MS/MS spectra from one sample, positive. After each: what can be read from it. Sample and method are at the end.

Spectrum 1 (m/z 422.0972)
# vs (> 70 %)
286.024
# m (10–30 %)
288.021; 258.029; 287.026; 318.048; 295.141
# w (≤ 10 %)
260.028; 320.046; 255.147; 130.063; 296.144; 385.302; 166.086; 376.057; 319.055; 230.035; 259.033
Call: [M+H]+ of C20H20ClNO7; best candidate, uncertain: O-Des[2-aminoethyl]-O-carboxymethyl dehydroamlodipine, CCOC(=O)c1c(COCC(=O)O)nc(C)c(C(=O)OC)c1-c1ccccc1Cl. A better scan would help confirm this. Estimated probability 0.57. Elutes at 6.9 min.
Peaks:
- 130.063 C9H8N+
- 166.086 C9H12NO2+
- 230.035 C13H9ClNO+
- 258.029 C14H9ClNO2+
- 319.055 C13H16ClO7+
- 320.046 C19H11ClNO2+
- 376.057 C18H15ClNO6+ loss of C2H6O
Possible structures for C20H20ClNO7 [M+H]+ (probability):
- O-Des[2-aminoethyl]-O-carboxymethyl dehydroamlodipine, CCOC(=O)c1c(COCC(=O)O)nc(C)c(C(=O)OC)c1-c1ccccc1Cl (57%)
- none of these (43%)

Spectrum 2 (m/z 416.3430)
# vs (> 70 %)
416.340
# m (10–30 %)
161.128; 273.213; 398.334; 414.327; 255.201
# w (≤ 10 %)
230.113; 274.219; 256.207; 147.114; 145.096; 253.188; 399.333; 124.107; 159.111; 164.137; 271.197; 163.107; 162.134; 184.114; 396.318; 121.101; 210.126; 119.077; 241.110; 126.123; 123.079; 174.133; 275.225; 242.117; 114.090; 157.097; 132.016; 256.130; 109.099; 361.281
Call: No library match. Formula: undetermined. Mass differences fit H2O to 398.334. By mass alone: 145.096 C6H13N2O2+, 121.101 C9H13+. Elutes at 6.8 min.

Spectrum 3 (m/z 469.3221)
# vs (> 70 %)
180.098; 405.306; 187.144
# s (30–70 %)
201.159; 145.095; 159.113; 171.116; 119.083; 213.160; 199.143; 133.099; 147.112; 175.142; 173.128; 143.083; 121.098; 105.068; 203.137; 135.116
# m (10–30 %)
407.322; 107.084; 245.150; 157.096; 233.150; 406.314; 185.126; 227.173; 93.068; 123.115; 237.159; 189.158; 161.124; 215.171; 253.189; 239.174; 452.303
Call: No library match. Formula: undetermined. Mass differences fit CH2O2 + H2O to 405.306. By mass alone: 145.095 C6H13N2O2+. Elutes at 6.6 min.

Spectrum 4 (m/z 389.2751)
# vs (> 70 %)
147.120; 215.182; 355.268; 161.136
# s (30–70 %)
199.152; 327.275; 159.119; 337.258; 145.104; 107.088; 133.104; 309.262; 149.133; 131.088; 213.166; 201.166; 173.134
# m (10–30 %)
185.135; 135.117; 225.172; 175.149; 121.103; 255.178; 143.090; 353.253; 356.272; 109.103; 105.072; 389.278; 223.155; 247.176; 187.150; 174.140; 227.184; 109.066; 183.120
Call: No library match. Formula: undetermined. Mass differences fit 2 H2O to 353.253. By mass alone: 149.133 C11H17+, 135.117 C10H15+. Elutes at 7.6 min.

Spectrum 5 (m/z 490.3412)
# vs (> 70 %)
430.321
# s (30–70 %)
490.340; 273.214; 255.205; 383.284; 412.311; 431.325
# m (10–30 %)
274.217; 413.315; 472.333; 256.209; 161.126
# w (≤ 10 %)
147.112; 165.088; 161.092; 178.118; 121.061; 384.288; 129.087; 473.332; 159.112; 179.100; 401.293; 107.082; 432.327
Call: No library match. Formula: undetermined. Mass differences fit H2O to 472.333, C2H4O2 to 430.321. Elutes at 6.7 min.

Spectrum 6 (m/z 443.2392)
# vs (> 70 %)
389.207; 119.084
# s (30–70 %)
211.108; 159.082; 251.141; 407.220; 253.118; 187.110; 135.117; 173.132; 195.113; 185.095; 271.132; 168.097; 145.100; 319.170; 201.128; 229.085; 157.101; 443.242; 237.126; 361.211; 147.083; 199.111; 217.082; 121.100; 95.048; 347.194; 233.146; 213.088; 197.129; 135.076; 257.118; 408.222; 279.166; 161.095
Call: The ion is C26H35O6+. A better scan would help confirm this. Estimated probability 0.98. Elutes at 6.9 min.
Peaks:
- 95.048 C6H7O+
- 119.084 C9H11+
- 121.100 C9H13+
- 135.117 C10H15+
- 145.100 C11H13+
- 157.101 C12H13+
- 161.095 C11H13O+
- 173.132 C13H17+
- 185.095 C13H13O+
- 187.110 C13H15O+
- 199.111 C14H15O+
- 201.128 C14H17O+
- 229.085 C14H13O3+
- 237.126 C17H17O+
- 251.141 C18H19O+
- 257.118 C16H17O3+
- 271.132 C17H19O3+
- 389.207 C26H29O3+ loss of 3 H2O
- 407.220 C26H31O4+ loss of 2 H2O
- 443.242 precursor
Possible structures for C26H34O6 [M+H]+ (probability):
- CC12C(=O)CC3C(C)(C1=CCC2c1ccoc1)C(O)C1OCC2(C)C(O)CC(O)C3(C)C12 (16%)
- CC12CCC3C(C)(C(=O)CC4C(C)(C)C(O)CC(O)C34C)C1=CC(=O)OC2c1ccoc1 (in silico) (3%)
- none of these (81%)

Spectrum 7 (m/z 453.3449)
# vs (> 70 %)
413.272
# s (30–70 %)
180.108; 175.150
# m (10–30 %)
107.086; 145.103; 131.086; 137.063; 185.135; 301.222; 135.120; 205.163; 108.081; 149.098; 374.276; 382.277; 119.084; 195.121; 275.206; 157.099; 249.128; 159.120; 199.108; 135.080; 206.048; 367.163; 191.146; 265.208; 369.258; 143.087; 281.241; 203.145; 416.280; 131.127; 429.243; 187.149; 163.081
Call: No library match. Formula: undetermined. By mass alone: 131.086 C10H11+, 108.081 C7H10N+, 107.086 C8H11+. Elutes at 7.5 min.

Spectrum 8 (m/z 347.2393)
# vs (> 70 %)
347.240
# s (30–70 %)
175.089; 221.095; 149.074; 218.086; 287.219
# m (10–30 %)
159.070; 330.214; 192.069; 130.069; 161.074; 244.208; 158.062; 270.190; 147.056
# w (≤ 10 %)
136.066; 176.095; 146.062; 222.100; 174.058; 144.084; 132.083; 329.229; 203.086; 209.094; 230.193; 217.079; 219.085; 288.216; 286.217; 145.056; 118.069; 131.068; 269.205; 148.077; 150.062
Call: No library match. Formula: undetermined. Mass differences fit NH3 to 330.214, H2O to 329.229, C2H4O2 to 287.219. Elutes at 7.1 min.

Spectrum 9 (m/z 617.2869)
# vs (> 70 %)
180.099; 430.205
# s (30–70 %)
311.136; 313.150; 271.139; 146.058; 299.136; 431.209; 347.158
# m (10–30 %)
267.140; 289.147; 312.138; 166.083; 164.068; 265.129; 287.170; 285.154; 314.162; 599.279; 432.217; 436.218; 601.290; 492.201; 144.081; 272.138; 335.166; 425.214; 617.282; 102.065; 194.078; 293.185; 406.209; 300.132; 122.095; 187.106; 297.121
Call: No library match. Tentative formulas, best first: C23H45N4O15+ (100% of fragment height). Mass differences fit H2O to 599.279. By mass alone: 144.081 C10H10N+, 102.065 C3H8N3O+. Elutes at 6.9 min.

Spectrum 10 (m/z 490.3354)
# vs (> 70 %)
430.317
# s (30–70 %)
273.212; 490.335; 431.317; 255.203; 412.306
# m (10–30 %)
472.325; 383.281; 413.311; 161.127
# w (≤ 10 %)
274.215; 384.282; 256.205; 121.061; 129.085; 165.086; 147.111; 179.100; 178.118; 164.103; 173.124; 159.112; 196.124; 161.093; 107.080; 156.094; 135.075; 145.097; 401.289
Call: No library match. Formula: undetermined. Mass differences fit H2O to 472.325, C2H4O2 to 430.317. By mass alone: 147.111 C6H15N2O2+. Elutes at 6.7 min.

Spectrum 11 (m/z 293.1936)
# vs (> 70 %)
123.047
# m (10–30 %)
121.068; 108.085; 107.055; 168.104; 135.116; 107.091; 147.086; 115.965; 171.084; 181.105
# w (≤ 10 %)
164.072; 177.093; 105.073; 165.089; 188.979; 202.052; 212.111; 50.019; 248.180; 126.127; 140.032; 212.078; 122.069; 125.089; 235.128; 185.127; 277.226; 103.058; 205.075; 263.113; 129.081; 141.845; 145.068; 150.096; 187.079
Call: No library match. Formula: undetermined. By mass alone: 126.127 C8H16N+. Elutes at 7.2 min.

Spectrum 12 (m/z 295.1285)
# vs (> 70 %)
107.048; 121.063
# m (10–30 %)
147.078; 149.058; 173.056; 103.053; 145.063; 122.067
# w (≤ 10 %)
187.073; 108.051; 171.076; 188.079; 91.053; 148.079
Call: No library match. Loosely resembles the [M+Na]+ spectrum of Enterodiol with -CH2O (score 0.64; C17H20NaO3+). Formula: undetermined. Elutes at 6.8 min.

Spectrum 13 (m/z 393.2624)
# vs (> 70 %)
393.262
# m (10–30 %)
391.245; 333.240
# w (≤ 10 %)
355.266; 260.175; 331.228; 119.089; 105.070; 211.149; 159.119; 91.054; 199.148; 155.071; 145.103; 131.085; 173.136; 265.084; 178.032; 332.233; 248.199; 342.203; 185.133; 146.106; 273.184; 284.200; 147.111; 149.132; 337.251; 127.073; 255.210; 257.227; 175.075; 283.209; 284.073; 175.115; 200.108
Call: The ion is C23H37O5+. Elutes at 7.0 min.

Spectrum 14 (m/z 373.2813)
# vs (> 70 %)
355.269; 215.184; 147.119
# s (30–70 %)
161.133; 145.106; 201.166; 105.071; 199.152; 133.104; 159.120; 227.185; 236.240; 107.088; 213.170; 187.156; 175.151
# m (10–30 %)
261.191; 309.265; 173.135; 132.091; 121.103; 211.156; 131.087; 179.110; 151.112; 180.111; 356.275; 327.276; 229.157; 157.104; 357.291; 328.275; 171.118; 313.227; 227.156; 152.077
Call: Best ion formula, uncertain: C23H37N2O2+. A better scan would help confirm this. Much of the strong signal is not assigned to this ion. Elutes at 7.4 min.

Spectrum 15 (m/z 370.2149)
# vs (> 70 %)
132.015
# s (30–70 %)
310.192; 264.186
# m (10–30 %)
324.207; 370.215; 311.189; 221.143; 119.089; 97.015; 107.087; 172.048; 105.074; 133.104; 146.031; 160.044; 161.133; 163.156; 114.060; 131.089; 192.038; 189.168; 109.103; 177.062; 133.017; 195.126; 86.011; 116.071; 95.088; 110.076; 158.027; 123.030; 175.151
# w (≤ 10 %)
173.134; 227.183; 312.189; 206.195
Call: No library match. Formula: undetermined. Mass differences fit CH2O2 to 324.207, C2H4O2 to 310.192. By mass alone: 163.156 C6H19N4O+, 161.133 C12H17+, 116.071 C5H10NO2+. Elutes at 7.2 min.

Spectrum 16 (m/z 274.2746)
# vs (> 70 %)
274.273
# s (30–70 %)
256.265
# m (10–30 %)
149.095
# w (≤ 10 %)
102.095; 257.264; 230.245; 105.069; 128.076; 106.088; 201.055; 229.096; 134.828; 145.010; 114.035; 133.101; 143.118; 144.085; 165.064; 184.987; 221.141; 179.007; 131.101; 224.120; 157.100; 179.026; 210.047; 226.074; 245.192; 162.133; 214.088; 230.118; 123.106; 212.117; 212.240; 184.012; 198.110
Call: Best ion formula, uncertain: C16H36NO2+. Elutes at 7.0 min.

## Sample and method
The study covers: Homo sapiens, Rattus norvegicus
Instrument: maXis
Preparation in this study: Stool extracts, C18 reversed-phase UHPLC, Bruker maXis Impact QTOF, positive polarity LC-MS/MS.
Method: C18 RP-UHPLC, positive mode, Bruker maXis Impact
Material: stool
Title: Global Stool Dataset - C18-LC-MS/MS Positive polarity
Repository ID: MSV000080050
